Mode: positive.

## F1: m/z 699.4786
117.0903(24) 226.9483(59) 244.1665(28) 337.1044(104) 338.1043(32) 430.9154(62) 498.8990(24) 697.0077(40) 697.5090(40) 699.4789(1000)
Ion formula probably C40H68NaO8+. This ion alone may not settle the call. RT = 475 s

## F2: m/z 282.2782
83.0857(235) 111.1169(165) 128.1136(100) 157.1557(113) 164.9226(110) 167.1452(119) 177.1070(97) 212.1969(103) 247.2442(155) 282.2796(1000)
Ion formula probably C18H36NO+. RT = 426 s

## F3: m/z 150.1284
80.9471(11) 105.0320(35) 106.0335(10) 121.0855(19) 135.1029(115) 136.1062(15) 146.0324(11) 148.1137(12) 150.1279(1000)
Ion formula probably C10H16N+. This scan alone may not settle the call. RT = 298 s

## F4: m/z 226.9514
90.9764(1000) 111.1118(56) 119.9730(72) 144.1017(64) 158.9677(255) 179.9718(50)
Reads as inorganic or metal-containing ion. RT = 494 s

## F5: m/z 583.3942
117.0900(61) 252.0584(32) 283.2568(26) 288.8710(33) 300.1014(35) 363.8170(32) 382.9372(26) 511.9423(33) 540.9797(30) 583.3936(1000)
Ion formula probably C34H56NaO6+. This ion alone may not settle the call. RT = 429 s

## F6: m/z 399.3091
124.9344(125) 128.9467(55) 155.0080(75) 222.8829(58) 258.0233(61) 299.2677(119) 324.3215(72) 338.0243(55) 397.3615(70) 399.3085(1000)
The ion is C21H44NaO5+. This ion alone may not settle the call. RT = 393 s

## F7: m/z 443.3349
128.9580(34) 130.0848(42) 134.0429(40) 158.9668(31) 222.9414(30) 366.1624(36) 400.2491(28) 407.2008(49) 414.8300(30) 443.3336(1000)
Ion formula probably C23H48NaO6+. This ion alone may not settle the call. RT = 399 s

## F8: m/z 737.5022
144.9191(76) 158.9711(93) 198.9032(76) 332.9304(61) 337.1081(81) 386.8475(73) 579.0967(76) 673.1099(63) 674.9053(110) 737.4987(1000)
Ion formula probably C36H74NaO13+. This ion alone may not settle the call. RT = 325 s

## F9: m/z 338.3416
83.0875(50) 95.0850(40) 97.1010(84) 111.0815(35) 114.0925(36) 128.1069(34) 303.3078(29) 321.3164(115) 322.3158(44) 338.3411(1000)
Likely the lipid FA 22:1 amide (C22H43NO, [M+H]+). RT = 499 s

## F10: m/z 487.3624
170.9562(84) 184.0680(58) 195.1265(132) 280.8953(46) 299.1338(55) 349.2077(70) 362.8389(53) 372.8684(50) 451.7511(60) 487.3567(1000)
Ion formula probably C25H52NaO7+. This ion alone may not settle the call. RT = 398 s

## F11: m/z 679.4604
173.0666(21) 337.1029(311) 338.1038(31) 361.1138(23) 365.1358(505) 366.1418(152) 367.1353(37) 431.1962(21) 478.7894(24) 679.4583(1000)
Ion formula probably C33H68NaO12+. This ion alone may not settle the call. RT = 310 s

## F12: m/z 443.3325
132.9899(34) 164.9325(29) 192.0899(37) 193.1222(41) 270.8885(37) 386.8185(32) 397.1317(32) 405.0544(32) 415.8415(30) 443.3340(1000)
Ion formula probably C23H48NaO6+. This ion alone may not settle the call. RT = 399 s

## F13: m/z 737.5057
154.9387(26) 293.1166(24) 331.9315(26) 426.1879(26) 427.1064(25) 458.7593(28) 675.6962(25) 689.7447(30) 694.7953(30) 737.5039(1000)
Ion formula probably C36H74NaO13+. This ion alone may not settle the call. RT = 327 s

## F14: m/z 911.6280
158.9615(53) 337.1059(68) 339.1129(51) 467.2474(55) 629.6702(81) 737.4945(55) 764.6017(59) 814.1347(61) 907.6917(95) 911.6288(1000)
Ion formula probably C45H92NaO16+. This ion alone may not settle the call. RT = 373 s

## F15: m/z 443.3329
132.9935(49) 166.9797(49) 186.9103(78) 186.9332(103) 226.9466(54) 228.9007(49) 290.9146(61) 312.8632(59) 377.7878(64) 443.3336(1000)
Ion formula probably C23H48NaO6+. This ion alone may not settle the call. RT = 396 s

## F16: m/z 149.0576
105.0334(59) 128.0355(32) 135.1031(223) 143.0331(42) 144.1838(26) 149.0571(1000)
Ion formula probably C7H10NaO2+. This scan alone may not settle the call. RT = 277 s

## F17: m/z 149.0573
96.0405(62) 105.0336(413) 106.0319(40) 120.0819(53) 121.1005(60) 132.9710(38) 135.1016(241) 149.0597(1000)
No confident match or formula. RT = 316 s

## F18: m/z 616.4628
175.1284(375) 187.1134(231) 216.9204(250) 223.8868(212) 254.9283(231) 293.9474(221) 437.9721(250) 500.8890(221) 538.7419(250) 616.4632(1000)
Ion formula probably C30H66NO11+. This ion alone may not settle the call. Some main peaks are unassigned, so the spectrum may be mixed. RT = 292 s

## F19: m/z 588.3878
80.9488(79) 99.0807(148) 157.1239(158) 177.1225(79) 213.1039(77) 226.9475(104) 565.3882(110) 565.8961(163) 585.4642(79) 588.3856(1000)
Low-mass fragments fit 99.0807 C6H11O+. RT = 497 s

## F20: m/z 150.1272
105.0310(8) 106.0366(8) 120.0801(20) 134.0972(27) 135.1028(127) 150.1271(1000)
The ion is C10H16N+. This scan alone may not settle the call. RT = 333 s

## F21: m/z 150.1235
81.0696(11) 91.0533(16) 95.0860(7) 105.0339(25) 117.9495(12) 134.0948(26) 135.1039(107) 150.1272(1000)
No confident match or formula. RT = 300 s

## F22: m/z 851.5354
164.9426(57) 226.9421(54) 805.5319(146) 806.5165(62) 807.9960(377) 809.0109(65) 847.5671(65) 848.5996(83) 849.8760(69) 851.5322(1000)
Precursor loses CH3NO to 806.5165, CH2O2 to 805.5319. RT = 410 s

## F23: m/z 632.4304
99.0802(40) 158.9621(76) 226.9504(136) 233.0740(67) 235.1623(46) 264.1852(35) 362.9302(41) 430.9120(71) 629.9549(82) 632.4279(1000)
Ion formula probably C33H63NO8P+. This scan alone may not settle the call. RT = 500 s

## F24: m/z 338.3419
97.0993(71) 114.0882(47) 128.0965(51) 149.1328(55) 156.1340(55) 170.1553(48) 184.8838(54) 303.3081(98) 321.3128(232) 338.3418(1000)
The ion is C22H44NO+. RT = 497 s

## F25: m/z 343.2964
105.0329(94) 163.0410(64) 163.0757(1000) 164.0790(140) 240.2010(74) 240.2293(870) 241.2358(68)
Ion formula probably C19H39N2O3+. This scan alone may not settle the call. RT = 269 s

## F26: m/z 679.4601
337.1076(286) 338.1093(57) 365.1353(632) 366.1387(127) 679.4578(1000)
Ion formula probably C33H68NaO12+. This ion alone may not settle the call. RT = 309 s

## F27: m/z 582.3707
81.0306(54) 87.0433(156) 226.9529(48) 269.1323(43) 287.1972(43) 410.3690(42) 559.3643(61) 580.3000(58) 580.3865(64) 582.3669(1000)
Low-mass fragments fit 87.0433 C4H7O2+. RT = 466 s

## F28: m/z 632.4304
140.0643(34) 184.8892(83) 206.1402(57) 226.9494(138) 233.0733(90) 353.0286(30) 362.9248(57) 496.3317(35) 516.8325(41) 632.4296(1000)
Ion formula probably C33H63NO8P+. This scan alone may not settle the call. RT = 501 s

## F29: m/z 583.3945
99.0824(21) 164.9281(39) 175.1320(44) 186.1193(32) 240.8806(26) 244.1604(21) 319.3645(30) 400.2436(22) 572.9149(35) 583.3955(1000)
Ion formula probably C34H56NaO6+. This ion alone may not settle the call. RT = 431 s

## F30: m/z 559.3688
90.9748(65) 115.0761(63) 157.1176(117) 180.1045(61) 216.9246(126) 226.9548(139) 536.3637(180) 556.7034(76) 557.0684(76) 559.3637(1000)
Low-mass fragments fit 115.0761 C6H11O2+. RT = 487 s

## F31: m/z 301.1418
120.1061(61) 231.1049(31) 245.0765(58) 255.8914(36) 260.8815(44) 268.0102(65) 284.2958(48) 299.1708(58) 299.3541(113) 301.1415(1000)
Ion formula probably C16H22NaO4+. This scan alone may not settle the call. RT = 366 s

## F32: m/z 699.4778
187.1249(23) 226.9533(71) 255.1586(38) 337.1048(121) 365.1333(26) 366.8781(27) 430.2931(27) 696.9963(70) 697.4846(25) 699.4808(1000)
Ion formula probably C40H68NaO8+. This ion alone may not settle the call. RT = 476 s

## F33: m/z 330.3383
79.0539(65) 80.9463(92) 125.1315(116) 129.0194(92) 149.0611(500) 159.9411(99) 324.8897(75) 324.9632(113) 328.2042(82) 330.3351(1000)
Ion formula probably C20H44NO2+. This scan alone may not settle the call. RT = 347 s

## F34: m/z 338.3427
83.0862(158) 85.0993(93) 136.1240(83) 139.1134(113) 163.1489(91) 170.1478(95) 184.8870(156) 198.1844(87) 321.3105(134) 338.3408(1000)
Ion formula probably C22H44NO+. RT = 500 s

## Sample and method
Instrument: maXis
Run details: run type: blank
Data set: Danone fermentation study
Tags: fecal, fermentation, fermented foods
